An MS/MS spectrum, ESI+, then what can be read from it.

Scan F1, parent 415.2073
204.1384 (100.0) C13H18NO+; 159.1169 (77.0) C12H15+; 177.0910 (39.7) C11H13O2+; 362.1600 (30.9) C19H24NO6+ (loss of 2 H2O + NH3); 158.0449 (26.0) C6H8NO4+; 119.0855 (22.6) C9H11+; 176.0554 (15.5) C6H10NO5+; 205.0861 (11.5) C12H13O3+; 141.0183 (10.6) C6H5O4+; 380.1706 (7.4) C19H26NO7+ (loss of H2O + NH3)
ID: Best ion formula, uncertain: C19H31N2O8+. Another ion of the same compound would help confirm this. Elutes at 3.0 min.

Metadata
Sample origin: Homo sapiens
Acquired on: Q Exactive
Preparation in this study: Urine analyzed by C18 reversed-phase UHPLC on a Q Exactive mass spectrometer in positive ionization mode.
Material: urine
Clinical group: healthy
Method: C18 RP-UHPLC positive mode, Q Exactive
Title: SEED Grants - - Urine
Tags: GNPS, Urine, SEED Grants, Metabolomics
MassIVE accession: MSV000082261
